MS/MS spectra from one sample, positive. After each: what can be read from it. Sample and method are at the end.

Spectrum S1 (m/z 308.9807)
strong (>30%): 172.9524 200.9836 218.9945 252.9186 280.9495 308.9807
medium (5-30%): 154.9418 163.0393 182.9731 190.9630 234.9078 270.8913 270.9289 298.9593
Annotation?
Likely inorganic or metal-containing ion. RT = 438 s

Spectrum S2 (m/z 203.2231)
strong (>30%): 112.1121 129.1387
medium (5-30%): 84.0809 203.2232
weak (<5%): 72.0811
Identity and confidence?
Assigned ions: 129.1387 C7H17N2+, 84.0809 C5H10N+, 72.0811 C4H10N+. Best structure, with high confidence: Spermine, NCCCNCCCCNCCCN (C10H26N4, [M+H]+). Much of the strong signal is not assigned to this ion. RT = 446 s

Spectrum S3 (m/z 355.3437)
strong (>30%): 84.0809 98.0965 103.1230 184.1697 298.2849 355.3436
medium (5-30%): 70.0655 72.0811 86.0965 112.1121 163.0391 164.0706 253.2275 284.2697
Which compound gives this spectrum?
Assigned ions: 184.1697 C11H22NO+, 98.0965 C6H12N+, 84.0809 C5H10N+. Best ion formula, uncertain: C20H43N4O+. RT = 449 s

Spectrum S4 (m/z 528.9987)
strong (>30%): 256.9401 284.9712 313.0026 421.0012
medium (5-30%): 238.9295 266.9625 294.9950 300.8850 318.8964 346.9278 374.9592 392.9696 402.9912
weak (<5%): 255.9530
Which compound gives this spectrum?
Likely inorganic or metal-containing ion. RT = 436 s

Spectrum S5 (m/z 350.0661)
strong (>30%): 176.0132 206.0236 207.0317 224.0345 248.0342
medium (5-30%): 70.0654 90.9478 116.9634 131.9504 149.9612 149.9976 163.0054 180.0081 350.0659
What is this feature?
Likely iron adduct ion: FeC12H22O8+. RT = 456 s

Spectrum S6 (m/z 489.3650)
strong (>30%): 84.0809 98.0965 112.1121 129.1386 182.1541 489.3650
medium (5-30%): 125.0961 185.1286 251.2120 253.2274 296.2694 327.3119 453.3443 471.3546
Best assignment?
Losses from the precursor: H2O to 471.3546, 2 H2O to 453.3443, C6H10O5 to 327.3119. Main product ions: 112.1121 C7H14N+, 84.0809 C5H10N+. Ion C24H49N4O6+, likely [M+H]+ of C24H48N4O6; structure open. RT = 438 s

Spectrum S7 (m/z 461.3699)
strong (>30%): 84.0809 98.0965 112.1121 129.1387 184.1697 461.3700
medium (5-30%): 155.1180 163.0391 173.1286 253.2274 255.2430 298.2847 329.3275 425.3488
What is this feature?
Losses from the precursor: 2 H2O to 425.3488, C5H8O4 to 329.3275. Peaks explained: 184.1697 C11H22NO+, 112.1121 C7H14N+, 84.0809 C5H10N+. Best ion formula, uncertain: C23H49N4O5+. RT = 450 s

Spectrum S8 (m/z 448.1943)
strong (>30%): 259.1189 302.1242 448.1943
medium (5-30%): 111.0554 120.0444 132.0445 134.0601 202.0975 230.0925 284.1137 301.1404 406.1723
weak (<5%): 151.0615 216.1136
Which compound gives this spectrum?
Fragment formulas: 406.1723 C18H24N5O6+, 302.1242 C14H16N5O3+. [M+H]+ of C19H25N7O6; best candidate, uncertain: NC1=NC2NCC(CNc3ccc(C(=O)NC(CCC(=O)O)C(=O)O)cc3)NC2C(=O)N1. RT = 458 s.
Structure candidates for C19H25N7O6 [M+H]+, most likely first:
  NC1=NC2NCC(CNc3ccc(C(=O)NC(CCC(=O)O)C(=O)O)cc3)NC2C(=O)N1 (0.59)
  other (0.41)

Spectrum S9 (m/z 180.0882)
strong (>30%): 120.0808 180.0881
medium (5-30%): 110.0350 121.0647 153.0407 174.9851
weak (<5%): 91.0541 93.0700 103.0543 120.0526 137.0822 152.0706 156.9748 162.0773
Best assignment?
Fragments: 137.0822 C6H9N4+, 110.0350 C4H4N3O+. Best ion formula, uncertain: C7H10N5O+. RT = 453 s

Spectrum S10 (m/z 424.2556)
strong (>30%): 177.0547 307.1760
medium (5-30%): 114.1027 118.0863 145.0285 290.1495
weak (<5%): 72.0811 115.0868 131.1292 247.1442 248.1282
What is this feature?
By mass alone: 118.0863 C5H12NO2+, 114.1027 C5H12N3+. No confident formula. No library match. RT = 462 s

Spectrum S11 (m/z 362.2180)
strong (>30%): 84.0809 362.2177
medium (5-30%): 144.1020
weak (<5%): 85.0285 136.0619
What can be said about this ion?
By mass alone: 144.1020 C7H14NO2+, 84.0809 C5H10N+. Often a marker: 84.0809 (lysine or pipecolate immonium); isomers are possible. Tentative formulas, best first: C17H32NO7+ (score 0.76, explains 91%). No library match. RT = 458 s

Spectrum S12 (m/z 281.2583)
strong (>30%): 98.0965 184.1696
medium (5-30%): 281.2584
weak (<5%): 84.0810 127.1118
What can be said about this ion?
Tentative formulas, best first: C17H33N2O+ (score 0.82, explains 91%). If C17H33N2O+: main product ions: 184.1696 C11H22NO+, 98.0965 C6H12N+. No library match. RT = 447 s

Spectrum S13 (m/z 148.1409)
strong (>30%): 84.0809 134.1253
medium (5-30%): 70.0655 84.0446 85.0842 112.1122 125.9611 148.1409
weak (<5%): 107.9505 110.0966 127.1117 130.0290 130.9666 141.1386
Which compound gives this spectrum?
No confident formula. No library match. RT = 456 s

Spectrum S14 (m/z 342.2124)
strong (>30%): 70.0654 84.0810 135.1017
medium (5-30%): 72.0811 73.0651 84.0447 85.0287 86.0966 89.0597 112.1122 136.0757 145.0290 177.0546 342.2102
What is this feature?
Tentative formulas, best first: C14H32NO8+ (score 0.61, explains 91%). If C14H32NO8+: peaks explained: 177.0546 C10H9O3+, 135.1017 C6H15O3+, 73.0651 C4H9O+. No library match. RT = 450 s

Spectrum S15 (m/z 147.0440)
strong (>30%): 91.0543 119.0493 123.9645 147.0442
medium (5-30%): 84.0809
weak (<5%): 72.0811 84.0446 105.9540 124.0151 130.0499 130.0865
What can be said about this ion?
Losses from the precursor: CO to 119.0493. By mass alone: 91.0543 C7H7+, 84.0809 C5H10N+. Often a marker: 91.0543 (benzyl or tropylium); isomers are possible. No confident formula. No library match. RT = 461 s

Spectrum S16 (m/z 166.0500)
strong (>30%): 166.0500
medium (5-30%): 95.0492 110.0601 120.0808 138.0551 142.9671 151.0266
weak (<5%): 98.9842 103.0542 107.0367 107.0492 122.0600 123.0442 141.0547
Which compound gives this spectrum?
Losses from the precursor: CO to 138.0551, HNCO to 123.0442, CO2 to 122.0600. Assigned ions: 110.0601 C6H8NO+, 95.0492 C6H7O+. Ion C8H8NO3+, likely [M+H]+ of C8H7NO3; structure open. RT = 435 s.
Structure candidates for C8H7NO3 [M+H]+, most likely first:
  Coixol, COc1ccc2nc(O)oc2c1 (0.27)
  5-methoxy-3H-1,3-benzoxazol-2-one, COc1ccc2oc(=O)[nH]c2c1 (0.11)
  other (0.62)

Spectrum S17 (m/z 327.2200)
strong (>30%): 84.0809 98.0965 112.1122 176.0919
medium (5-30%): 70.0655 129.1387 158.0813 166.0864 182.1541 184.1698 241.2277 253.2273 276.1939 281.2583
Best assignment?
By mass alone: 112.1122 C7H14N+, 98.0965 C6H12N+, 84.0809 C5H10N+. Often a marker: 84.0809 (lysine or pipecolate immonium); isomers are possible. No confident formula. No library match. RT = 447 s

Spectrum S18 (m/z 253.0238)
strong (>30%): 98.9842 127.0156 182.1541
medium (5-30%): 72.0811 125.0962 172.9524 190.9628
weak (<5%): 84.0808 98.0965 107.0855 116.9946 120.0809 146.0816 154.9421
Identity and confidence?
Main product ions: 127.0156 C2H8O4P+, 98.9842 H4O4P+. Best ion formula, uncertain: C4H15O8P2+. Likely class: Organic phosphoric acids and derivatives. RT = 440 s.
Structure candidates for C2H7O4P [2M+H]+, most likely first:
  Ethyl dihydrogen phosphate, CCOP(=O)(O)O (0.30)
  other (0.70)

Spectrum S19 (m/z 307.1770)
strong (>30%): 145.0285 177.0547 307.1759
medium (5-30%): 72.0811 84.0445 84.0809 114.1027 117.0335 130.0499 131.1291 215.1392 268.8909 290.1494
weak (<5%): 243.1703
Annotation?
Fragments: 177.0547 C10H9O3+, 145.0285 C9H5O2+, 130.0499 C5H8NO3+, 114.1027 C5H12N3+, 84.0809 C5H10N+, 84.0445 C4H6NO+. [M+H]+ of C15H22N4O3, probably Feruloyl agmatine, COc1cc(C=CC(=O)NCCCCNC(=N)N)ccc1O. Likely class: Cinnamic acids and derivatives. RT = 445 s.
Structure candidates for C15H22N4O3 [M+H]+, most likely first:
  Feruloyl agmatine, COc1cc(C=CC(=O)NCCCCNC(=N)N)ccc1O (0.76)
  other (0.24)

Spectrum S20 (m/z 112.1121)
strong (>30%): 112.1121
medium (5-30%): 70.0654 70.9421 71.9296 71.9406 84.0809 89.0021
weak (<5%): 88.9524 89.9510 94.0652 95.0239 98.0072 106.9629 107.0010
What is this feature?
Losses from the precursor: C2H4 to 84.0809, C3H6 to 70.0654. Fragments: 84.0809 C5H10N+, 70.0654 C4H8N+. The ion is C7H14N+. May be an in-source fragment. RT = 448 s

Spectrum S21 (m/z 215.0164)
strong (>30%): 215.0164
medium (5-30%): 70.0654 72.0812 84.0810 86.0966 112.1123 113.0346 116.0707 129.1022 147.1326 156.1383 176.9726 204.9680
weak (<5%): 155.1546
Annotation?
Likely inorganic or metal-containing ion. This scan alone may not settle the call. RT = 440 s

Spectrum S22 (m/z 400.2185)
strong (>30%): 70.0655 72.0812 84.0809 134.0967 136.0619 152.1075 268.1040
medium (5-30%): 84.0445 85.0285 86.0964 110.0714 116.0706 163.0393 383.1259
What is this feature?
By mass alone: 136.0619 C5H6N5+, 134.0967 C9H12N+, 70.0655 C4H8N+. Often a marker: 136.0619 (protonated adenine), 70.0655 (proline immonium); isomers are possible. No confident formula. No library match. RT = 444 s

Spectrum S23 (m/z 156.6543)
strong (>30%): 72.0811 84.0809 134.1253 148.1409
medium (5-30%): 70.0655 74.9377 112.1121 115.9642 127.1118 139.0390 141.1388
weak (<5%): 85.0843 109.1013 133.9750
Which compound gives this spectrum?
No confident formula. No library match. RT = 455 s

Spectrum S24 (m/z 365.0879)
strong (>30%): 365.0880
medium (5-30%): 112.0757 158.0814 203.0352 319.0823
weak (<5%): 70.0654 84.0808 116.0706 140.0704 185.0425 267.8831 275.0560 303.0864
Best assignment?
Losses from the precursor: CH2O2 to 319.0823, C6H10O5 to 203.0352. Tentative formulas, best first: C18H13N4O5+ (score 0.65, explains 96%). If right, neutral C18H12N4O5, [M+H]+. If C18H13N4O5+: fragments: 319.0823 C17H11N4O3+, 303.0864 C17H11N4O2+. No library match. RT = 433 s

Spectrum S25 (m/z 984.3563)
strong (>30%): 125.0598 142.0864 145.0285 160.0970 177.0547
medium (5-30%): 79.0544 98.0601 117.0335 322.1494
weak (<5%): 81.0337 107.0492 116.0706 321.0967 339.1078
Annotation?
Best ion formula, uncertain: C41H62NO26+. RT = 451 s

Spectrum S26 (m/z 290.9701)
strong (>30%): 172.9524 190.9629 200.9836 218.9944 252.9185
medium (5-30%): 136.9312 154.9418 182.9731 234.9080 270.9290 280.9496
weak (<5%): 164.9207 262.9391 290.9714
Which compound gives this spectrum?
Likely inorganic or metal-containing ion. RT = 434 s

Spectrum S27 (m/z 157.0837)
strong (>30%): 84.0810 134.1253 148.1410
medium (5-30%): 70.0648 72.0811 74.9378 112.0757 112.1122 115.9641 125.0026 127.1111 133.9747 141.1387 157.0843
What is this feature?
By mass alone: 84.0810 C5H10N+. Often a marker: 84.0810 (lysine or pipecolate immonium); isomers are possible. No confident formula. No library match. RT = 457 s

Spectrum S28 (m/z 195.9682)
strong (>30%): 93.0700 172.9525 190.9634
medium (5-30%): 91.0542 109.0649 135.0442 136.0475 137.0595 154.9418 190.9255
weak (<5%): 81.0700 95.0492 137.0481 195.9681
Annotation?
No confident formula. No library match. RT = 433 s

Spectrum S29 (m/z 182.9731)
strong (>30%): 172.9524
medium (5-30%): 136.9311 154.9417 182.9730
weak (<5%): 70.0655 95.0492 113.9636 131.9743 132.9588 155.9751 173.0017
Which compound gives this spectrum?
Likely inorganic or metal-containing ion. RT = 442 s

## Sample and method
Organism or sample type: Solanum lycopersicum
MS platform: Q Exactive
Run details: extract: methanol-water (1:1); material: Seedling; method: Scherzo column, positive ESI, Q Exactive; time: 1 days post planting
Project: Tomato Endophyte Positive Mode
